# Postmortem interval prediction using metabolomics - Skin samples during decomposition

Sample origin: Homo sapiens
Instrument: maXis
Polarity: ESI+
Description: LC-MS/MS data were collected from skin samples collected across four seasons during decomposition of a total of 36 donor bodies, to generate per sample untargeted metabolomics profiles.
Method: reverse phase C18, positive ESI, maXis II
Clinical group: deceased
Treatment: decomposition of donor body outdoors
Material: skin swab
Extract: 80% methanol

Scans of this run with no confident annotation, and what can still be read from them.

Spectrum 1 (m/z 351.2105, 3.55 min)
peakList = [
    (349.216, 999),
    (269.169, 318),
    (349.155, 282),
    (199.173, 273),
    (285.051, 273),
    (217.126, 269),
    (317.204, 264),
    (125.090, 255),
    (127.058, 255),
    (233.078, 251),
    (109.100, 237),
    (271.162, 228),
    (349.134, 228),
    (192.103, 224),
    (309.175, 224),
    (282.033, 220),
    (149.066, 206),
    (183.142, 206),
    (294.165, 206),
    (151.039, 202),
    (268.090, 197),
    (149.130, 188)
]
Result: Ion formula probably C18H32NaO5+. This ion alone may not settle the call.

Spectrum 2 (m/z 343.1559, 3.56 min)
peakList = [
    (163.076, 999, "C10H11O2+ (loss of C10H12O3)"),
    (155.109, 263),
    (164.078, 123),
    (105.035, 105, "C7H5O+"),
    (341.070, 103),
    (155.093, 84),
    (267.163, 83),
    (95.086, 81, "C7H11+"),
    (164.093, 76),
    (111.049, 70),
    (95.048, 66, "C6H7O+"),
    (97.072, 66),
    (265.080, 66),
    (287.169, 66),
    (341.196, 64),
    (309.207, 62),
    (240.078, 60),
    (281.101, 60),
    (137.103, 59),
    (141.096, 59),
    (301.951, 59),
    (91.055, 57, "C7H7+")
]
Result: Tentatively Di(propylene glycol) dibenzoate, CC(COCC(C)OC(=O)c1ccccc1)OC(=O)c1ccccc1 or a related isomer (C20H22O5, [M+H]+).
Chance of each structure for C20H22O5 [M+H]+: Di(propylene glycol) dibenzoate, CC(COCC(C)OC(=O)c1ccccc1)OC(=O)c1ccccc1: 0.41; none of these: 0.59

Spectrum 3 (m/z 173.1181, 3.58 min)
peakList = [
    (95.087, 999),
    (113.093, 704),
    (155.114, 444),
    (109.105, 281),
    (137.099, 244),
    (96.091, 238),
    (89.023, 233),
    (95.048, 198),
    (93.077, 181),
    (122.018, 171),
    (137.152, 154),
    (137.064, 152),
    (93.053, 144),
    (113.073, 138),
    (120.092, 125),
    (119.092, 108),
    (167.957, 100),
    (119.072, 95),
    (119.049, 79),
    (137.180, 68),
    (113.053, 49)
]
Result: The ion is C9H17O3+. A better scan would help confirm this. Some main peaks are unassigned, so the spectrum may be mixed.

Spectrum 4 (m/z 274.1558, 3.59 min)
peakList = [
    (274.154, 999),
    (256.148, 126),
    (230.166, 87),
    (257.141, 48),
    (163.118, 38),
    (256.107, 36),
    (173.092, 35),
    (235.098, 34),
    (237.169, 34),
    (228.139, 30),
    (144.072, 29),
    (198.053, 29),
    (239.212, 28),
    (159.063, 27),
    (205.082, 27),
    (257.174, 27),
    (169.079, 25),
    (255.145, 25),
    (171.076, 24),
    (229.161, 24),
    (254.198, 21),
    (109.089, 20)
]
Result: Neutral losses: H2O to 256.148, CO2 to 230.166.

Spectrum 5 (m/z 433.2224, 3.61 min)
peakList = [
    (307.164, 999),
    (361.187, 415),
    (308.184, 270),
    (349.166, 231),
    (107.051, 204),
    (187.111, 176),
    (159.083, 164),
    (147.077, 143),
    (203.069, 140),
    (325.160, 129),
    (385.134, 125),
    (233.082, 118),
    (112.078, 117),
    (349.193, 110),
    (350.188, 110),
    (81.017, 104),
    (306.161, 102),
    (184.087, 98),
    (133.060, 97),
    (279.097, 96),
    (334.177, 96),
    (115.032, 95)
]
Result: The ion is C24H33O7+. A better scan would help confirm this. Some main peaks are unassigned, so the spectrum may be mixed.

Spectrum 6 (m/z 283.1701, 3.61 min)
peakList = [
    (283.170, 999, "C19H23O2+ (precursor)"),
    (107.051, 893, "C7H7O+ (loss of C12H16O)"),
    (147.081, 157, "C10H11O+ (loss of C9H12O)"),
    (247.155, 119),
    (108.054, 106),
    (113.103, 106),
    (107.020, 101),
    (202.981, 98),
    (133.064, 97, "C9H9O+ (loss of C10H14O)"),
    (189.136, 94),
    (189.107, 91),
    (155.110, 88),
    (169.121, 83, "C10H17O2+ (loss of C9H6)"),
    (95.028, 81),
    (265.146, 81),
    (175.094, 79),
    (101.068, 76),
    (209.178, 73),
    (178.094, 70),
    (233.038, 69),
    (175.959, 64),
    (157.120, 63)
]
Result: The ion is C19H23O2+. A better scan would help confirm this.

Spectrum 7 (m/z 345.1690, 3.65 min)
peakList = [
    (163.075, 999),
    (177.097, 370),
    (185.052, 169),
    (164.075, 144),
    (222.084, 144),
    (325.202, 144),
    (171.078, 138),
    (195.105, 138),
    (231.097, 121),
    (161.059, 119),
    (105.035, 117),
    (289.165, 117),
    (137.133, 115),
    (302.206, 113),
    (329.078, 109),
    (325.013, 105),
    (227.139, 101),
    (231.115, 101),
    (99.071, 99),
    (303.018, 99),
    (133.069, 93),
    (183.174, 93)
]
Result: Ion formula probably C20H25O5+. Some main peaks are unassigned, so the spectrum may be mixed.

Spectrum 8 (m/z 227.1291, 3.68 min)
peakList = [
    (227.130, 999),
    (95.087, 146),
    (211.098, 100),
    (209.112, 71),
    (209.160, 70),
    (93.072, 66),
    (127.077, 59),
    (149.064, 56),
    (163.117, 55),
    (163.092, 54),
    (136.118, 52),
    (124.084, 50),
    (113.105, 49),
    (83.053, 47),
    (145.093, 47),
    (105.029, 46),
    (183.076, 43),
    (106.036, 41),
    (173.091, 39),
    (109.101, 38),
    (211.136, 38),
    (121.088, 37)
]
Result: The ion is C12H19O4+. A better scan would help confirm this.

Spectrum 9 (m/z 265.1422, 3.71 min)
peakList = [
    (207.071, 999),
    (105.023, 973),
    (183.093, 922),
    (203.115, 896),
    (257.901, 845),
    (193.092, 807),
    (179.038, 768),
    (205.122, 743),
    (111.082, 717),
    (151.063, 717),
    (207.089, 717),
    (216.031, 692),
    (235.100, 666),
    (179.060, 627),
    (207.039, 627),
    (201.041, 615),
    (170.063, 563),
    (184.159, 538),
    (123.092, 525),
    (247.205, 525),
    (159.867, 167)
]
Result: Neutral losses: C2H4O2 to 205.122. Fragments with one fitting formula: 123.092 C7H11N2+.

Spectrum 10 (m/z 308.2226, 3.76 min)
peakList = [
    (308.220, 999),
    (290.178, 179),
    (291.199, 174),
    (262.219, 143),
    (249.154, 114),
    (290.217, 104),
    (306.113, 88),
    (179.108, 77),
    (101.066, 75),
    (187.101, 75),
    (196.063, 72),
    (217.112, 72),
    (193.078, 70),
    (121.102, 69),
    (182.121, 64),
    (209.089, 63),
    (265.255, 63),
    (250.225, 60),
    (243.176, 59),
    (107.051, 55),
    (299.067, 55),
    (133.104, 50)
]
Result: Ion formula probably C18H30NO3+. A better scan would help confirm this.

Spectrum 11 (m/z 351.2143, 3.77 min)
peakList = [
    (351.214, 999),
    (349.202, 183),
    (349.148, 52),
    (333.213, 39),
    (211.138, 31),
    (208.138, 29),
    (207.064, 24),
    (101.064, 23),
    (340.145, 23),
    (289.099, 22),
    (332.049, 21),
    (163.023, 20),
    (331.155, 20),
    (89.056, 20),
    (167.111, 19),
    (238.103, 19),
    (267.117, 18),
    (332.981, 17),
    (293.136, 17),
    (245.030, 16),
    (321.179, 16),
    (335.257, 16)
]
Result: Ion formula probably C20H31O5+. A better scan would help confirm this.

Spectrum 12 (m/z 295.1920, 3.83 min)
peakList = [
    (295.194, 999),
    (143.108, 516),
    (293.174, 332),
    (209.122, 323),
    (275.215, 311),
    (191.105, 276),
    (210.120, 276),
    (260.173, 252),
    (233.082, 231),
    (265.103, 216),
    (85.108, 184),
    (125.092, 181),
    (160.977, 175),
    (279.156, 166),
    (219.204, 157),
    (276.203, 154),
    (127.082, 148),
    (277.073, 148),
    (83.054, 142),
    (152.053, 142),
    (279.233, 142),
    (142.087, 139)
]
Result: Ion formula probably C17H27O4+. A better scan would help confirm this. Some main peaks are unassigned, so the spectrum may be mixed.

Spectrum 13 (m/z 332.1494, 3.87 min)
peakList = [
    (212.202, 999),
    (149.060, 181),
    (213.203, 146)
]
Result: Ion formula probably C18H22NO5+. A better scan would help confirm this. Some main peaks are unassigned, so the spectrum may be mixed.

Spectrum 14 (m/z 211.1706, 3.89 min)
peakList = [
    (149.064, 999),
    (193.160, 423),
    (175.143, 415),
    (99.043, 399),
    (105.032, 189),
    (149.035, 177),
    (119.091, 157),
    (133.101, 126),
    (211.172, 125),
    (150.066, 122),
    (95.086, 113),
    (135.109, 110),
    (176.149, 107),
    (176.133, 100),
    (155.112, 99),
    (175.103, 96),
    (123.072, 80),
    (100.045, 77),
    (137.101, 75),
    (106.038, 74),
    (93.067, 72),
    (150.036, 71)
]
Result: The ion is C13H23O2+. A better scan would help confirm this. Some main peaks are unassigned, so the spectrum may be mixed.

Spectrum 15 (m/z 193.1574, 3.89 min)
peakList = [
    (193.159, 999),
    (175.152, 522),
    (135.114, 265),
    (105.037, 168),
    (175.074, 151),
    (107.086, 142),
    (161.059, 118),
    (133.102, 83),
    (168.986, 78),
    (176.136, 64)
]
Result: The ion is C13H21O+. A better scan would help confirm this.
